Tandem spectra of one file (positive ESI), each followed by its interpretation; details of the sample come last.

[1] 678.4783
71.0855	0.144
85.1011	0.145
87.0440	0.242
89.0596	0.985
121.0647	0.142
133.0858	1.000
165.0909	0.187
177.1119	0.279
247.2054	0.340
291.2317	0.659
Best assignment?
Tentatively CCCCCCCCCc1ccc(OCCOCCOCCOCCOCCOCCOCCOCCOCCOCCO)cc1 or a related isomer (C35H64O11, [M+NH4]+). Likely class: Phenol ethers. Confidence 0.52. tR 905 s.
Chance of each structure for C35H64O11 [M+NH4]+: CCCCCCCCCc1ccc(OCCOCCOCCOCCOCCOCCOCCOCCOCCOCCO)cc1, p=18% | CCCCCCC(C)(C)c1ccc(OCCOCCOCCOCCOCCOCCOCCOCCOCCOCCO)cc1, p=14% | CC(C)CC(C)CC(C)c1ccc(OCCOCCOCCOCCOCCOCCOCCOCCOCCOCCO)cc1, p=6% | not listed, p=62%
Peaks: m/z 291.2317 C19H31O2+ | m/z 247.2054 C17H27O+ | m/z 177.1119 C8H17O4+ | m/z 165.0909 C10H13O2+ | m/z 133.0858 C6H13O3+ | m/z 121.0647 C8H9O+ | m/z 89.0596 C4H9O2+ | m/z 87.0440 C4H7O2+ | m/z 85.1011 C6H13+ | m/z 71.0855 C5H11+

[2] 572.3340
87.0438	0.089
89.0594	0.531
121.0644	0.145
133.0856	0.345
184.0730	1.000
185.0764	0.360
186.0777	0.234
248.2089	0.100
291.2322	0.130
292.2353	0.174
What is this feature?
By mass alone: 133.0856 C6H13O3+, 121.0644 C8H9O+, 89.0594 C4H9O2+, 87.0438 C4H7O2+. tR 906 s.

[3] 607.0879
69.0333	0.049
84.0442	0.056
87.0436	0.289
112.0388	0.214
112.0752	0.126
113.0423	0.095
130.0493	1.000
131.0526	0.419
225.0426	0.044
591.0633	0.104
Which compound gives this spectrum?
By mass alone: 130.0493 C5H8NO3+, 112.0752 C6H10NO+, 112.0388 C5H6NO2+, 87.0436 C4H7O2+, 84.0442 C4H6NO+. tR 906 s.

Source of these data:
Organism or sample type: Homo sapiens
Acquired on: Orbitrap Eclipse
Preparation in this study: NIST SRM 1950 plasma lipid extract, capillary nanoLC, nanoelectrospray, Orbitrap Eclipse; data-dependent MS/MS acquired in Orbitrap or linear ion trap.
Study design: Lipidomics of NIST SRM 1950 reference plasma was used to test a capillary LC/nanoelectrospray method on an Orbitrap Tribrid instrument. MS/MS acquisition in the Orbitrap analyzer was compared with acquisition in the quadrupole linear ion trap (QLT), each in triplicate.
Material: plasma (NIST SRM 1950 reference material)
Dataset: Maximizing MS/MS Acquisition for Lipidomics Using Capillary Separation and Orbitrap Tribrid Mass Spectrometer
